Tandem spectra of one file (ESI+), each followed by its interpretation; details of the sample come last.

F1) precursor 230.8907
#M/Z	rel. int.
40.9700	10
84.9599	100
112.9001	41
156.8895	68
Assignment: Likely inorganic or metal-containing ion. (p = 0.80). RT 571 s.

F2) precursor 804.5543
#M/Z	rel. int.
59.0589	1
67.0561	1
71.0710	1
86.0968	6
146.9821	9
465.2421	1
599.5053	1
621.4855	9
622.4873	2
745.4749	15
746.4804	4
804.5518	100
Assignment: Composition C44H80NNaO8P+; not identified further. Class: Glycerophospholipids. (p = 1.00). RT 493 s.
Peak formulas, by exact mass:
86.0968 = C5H12N+
146.9821 = C2H5NaO4P+
465.2421 = C25H38O6P+
804.5518 = C44H80NNaO8P+ (precursor)

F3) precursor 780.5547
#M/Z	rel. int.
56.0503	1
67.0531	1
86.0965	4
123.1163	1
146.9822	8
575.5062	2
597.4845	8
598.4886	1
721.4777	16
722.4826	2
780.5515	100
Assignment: A weak lead: PC 34:2, C42H80NO8P, [M+Na]+. (p = 0.59). RT 558 s.
Peak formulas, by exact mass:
86.0965 = C5H12N+
123.1163 = C9H15+
146.9822 = C2H5NaO4P+
575.5062 = C37H67O4+
721.4777 = C39H71NaO8P+ (C3H9N lost)
780.5515 = C42H80NNaO8P+ (precursor)

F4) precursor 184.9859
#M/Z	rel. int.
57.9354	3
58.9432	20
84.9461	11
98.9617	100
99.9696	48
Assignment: Likely inorganic or metal-containing ion. (p = 0.80). RT 537 s.

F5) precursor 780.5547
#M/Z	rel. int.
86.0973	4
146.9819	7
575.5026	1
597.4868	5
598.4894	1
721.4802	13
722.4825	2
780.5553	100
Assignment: A weak lead: PC 34:2, C42H80NO8P, [M+Na]+. (p = 0.59). RT 549 s.
Peak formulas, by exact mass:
86.0973 = C5H12N+
146.9819 = C2H5NaO4P+
721.4802 = C39H71NaO8P+ (C3H9N lost)
780.5553 = C42H80NNaO8P+ (precursor)

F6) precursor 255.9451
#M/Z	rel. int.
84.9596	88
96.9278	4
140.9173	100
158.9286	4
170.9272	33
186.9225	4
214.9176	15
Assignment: Likely inorganic or metal-containing ion. (p = 0.80). RT 571 s.

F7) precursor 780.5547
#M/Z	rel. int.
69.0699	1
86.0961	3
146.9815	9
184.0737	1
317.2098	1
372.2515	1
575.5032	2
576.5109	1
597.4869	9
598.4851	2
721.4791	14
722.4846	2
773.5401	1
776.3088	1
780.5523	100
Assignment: A weak lead: PC 34:2, C42H80NO8P, [M+Na]+. (p = 0.59). RT 559 s.
Peak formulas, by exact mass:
69.0699 = C5H9+
86.0961 = C5H12N+
146.9815 = C2H5NaO4P+
317.2098 = C18H30NaO3+
721.4791 = C39H71NaO8P+ (C3H9N lost)
780.5523 = C42H80NNaO8P+ (precursor)

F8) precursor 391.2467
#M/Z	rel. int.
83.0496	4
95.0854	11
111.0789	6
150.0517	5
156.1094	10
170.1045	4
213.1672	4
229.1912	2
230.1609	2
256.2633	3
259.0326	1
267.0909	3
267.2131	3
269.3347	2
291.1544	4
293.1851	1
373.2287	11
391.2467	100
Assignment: Best ion formula, uncertain: C21H36NaO5+. A better scan would help confirm this. RT 365 s.

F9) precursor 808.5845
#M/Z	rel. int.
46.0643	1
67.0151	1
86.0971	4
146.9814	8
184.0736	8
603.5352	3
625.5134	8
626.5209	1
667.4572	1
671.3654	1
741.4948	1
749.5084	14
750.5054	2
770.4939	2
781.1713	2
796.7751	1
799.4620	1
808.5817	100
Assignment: C44H84NNaO8P+; most likely C44H84NO8P as [M+Na]+. No structure assigned. Class: Glycerophospholipids. (p = 0.78). RT 542 s.
Peak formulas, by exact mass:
46.0643 = C2H8N+
67.0151 = C2H4NaO+
86.0971 = C5H12N+
146.9814 = C2H5NaO4P+
749.5084 = C41H75NaO8P+ (C3H9N lost)
750.5054 = C40H74NNaO8P+ (C4H10 lost)
808.5817 = C44H84NNaO8P+ (precursor)
Structure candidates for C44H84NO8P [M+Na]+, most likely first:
CCCCCCCCC=CCCCCCCCC(=O)OCC(COC(=O)CCCCCCCC=CCCCCCCCC)OP(=O)([O-])OCC[N+](C)(C)C: 0.07
something else: 0.93

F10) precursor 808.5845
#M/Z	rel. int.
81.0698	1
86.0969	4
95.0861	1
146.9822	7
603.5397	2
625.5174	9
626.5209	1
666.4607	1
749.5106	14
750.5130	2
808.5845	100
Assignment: Composition C44H84NNaO8P+; not identified further. Class: Glycerophospholipids. (p = 0.95). RT 527 s.
Peak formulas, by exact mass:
81.0698 = C6H9+
86.0969 = C5H12N+
95.0861 = C7H11+
146.9822 = C2H5NaO4P+
749.5106 = C41H75NaO8P+ (C3H9N lost)
808.5845 = C44H84NNaO8P+ (precursor)

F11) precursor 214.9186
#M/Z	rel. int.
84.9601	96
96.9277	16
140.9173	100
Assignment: Likely inorganic or metal-containing ion. (p = 0.80). RT 556 s.

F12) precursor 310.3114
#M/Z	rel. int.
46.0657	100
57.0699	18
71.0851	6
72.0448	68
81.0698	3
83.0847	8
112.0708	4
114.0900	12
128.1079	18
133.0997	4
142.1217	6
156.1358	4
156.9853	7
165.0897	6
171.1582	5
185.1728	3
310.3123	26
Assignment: C20H40NO+; most likely C20H39NO as [M+H]+. No structure assigned. (p = 0.72). RT 494 s.
Peak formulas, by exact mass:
46.0657 = C2H8N+
57.0699 = C4H9+
71.0851 = C5H11+
72.0448 = C3H6NO+
128.1079 = C7H14NO+
310.3123 = C20H40NO+ (precursor)

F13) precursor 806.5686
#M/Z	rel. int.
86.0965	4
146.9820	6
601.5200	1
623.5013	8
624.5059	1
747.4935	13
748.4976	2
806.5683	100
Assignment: Likely the lipid PC 36:3 (C44H82NO8P, [M+Na]+). (p = 0.83). RT 554 s.
Peak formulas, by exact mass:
86.0965 = C5H12N+
146.9820 = C2H5NaO4P+
747.4935 = C41H73NaO8P+ (C3H9N lost)
806.5683 = C44H82NNaO8P+ (precursor)

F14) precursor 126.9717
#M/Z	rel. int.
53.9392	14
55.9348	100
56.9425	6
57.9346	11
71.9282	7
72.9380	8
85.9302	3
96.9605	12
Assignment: Likely inorganic or metal-containing ion. (p = 0.80). RT 581 s.

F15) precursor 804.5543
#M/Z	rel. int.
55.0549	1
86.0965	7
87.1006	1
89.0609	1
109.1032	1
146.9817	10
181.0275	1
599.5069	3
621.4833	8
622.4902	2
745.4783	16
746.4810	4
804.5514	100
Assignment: Composition C44H80NNaO8P+; not identified further. Class: Glycerophospholipids. (p = 0.99). RT 512 s.
Peak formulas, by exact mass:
86.0965 = C5H12N+
146.9817 = C2H5NaO4P+
599.5069 = C39H67O4+
745.4783 = C41H71NaO8P+ (C3H9N lost)
804.5514 = C44H80NNaO8P+ (precursor)

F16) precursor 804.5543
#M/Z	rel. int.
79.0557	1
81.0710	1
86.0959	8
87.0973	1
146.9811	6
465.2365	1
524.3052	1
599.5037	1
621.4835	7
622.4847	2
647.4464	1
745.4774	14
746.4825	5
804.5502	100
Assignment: Composition C44H80NNaO8P+; not identified further. Class: Glycerophospholipids. (p = 0.99). RT 495 s.
Peak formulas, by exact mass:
81.0710 = C6H9+
86.0959 = C5H12N+
745.4774 = C41H71NaO8P+ (C3H9N lost)
804.5502 = C44H80NNaO8P+ (precursor)

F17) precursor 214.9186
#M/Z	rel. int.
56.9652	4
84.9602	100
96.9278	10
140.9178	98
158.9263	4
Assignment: Likely inorganic or metal-containing ion. (p = 0.80). RT 560 s.

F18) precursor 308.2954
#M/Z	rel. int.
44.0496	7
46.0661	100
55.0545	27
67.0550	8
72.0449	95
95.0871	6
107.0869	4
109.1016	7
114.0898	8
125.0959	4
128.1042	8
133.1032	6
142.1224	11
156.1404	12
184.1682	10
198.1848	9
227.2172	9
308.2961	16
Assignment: A weak lead: FA 18:2 amide of dimethylamine, C20H37NO, [M+H]+. (p = 0.69). RT 468 s.
Peak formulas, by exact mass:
44.0496 = C2H6N+
46.0661 = C2H8N+
55.0545 = C4H7+
67.0550 = C5H7+
72.0449 = C3H6NO+
109.1016 = C8H13+
125.0959 = C8H13O+
142.1224 = C8H16NO+
198.1848 = C12H24NO+
308.2961 = C20H38NO+ (precursor)

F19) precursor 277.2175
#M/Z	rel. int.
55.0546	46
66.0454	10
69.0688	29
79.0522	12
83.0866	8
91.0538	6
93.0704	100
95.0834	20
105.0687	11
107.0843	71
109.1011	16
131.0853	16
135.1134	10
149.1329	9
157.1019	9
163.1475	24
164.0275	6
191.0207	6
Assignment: Composition C18H29O2+; not identified further. RT 352 s.

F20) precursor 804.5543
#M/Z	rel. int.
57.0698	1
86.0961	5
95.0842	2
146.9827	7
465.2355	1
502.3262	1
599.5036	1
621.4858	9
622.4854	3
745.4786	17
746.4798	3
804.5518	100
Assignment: Composition C44H80NNaO8P+; not identified further. Class: Glycerophospholipids. (p = 0.99). RT 513 s.
Peak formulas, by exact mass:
57.0698 = C4H9+
86.0961 = C5H12N+
146.9827 = C2H5NaO4P+
745.4786 = C41H71NaO8P+ (C3H9N lost)
804.5518 = C44H80NNaO8P+ (precursor)

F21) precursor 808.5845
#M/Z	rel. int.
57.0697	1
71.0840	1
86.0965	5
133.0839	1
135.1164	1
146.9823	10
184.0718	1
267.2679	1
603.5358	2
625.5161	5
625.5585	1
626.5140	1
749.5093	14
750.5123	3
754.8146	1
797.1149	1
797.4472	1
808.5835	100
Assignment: Best ion formula, uncertain: C44H84NNaO8P+. Class: Glycerophospholipids. (p = 0.77). RT 538 s.
Peak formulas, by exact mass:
57.0697 = C4H9+
86.0965 = C5H12N+
135.1164 = C10H15+
146.9823 = C2H5NaO4P+
267.2679 = C18H35O+
749.5093 = C41H75NaO8P+ (C3H9N lost)
808.5835 = C44H84NNaO8P+ (precursor)

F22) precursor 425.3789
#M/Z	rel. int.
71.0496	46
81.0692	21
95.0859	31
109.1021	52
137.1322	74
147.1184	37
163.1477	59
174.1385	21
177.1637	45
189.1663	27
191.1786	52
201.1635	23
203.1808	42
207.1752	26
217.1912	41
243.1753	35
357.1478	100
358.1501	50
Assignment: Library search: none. Formula: undetermined. By mass alone: 163.1477 C12H19+, 137.1322 C10H17+, 109.1021 C8H13+, 95.0859 C7H11+, 71.0496 C4H7O+. RT 400 s.

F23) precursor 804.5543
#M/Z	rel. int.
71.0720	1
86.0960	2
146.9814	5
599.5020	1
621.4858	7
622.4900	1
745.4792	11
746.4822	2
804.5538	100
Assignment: C44H80NNaO8P+; most likely C44H80NO8P as [M+Na]+. No structure assigned. Class: Glycerophospholipids. (p = 0.71). RT 436 s.
Peak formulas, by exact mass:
86.0960 = C5H12N+
146.9814 = C2H5NaO4P+
745.4792 = C41H71NaO8P+ (C3H9N lost)
804.5538 = C44H80NNaO8P+ (precursor)

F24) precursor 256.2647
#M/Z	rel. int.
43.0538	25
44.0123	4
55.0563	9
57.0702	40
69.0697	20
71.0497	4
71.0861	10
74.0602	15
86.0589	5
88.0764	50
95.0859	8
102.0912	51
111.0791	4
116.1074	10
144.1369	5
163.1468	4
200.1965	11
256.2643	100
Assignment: [M+H]+ of C16H33NO; probably Palmitamide, CCCCCCCCCCCCCCCC(N)=O or a near isomer. Class: Fatty Acyls. (p = 0.85). RT 438 s.
Peak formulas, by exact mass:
43.0538 = C3H7+
44.0123 = CH2NO+
57.0702 = C4H9+
69.0697 = C5H9+
71.0497 = C4H7O+
71.0861 = C5H11+
74.0602 = C3H8NO+
88.0764 = C4H10NO+
95.0859 = C7H11+
102.0912 = C5H12NO+
116.1074 = C6H14NO+
256.2643 = C16H34NO+ (precursor)
Structure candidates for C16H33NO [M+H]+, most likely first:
Palmitamide, CCCCCCCCCCCCCCCC(N)=O: 0.85
something else: 0.15

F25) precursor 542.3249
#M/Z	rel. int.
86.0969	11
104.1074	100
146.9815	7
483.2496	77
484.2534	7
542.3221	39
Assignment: C26H50NNaO7P+; most likely C26H50NO7P as [M+Na]+. No structure assigned. Class: Glycerophospholipids. (p = 0.97). RT 354 s.
Peak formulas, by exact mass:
86.0969 = C5H12N+
104.1074 = C5H14NO+
146.9815 = C2H5NaO4P+
483.2496 = C23H41NaO7P+ (C3H9N lost)
542.3221 = C26H50NNaO7P+ (precursor)

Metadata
Study design: Pooled quality control sample made from 199 apple fruit samples was analysed by data-dependent iterative MS/MS to support metabolite annotation. Runs differ only in collision energy (20 eV or 40 eV) with five injections each.
Method: positive ESI, C18, iterative data-dependent MS/MS, collision energy 20 eV
Run type: pooled QC
Data set: Apple Fruit Methanolic Extraction of Metabolites - Data Dependent LC-MSMS
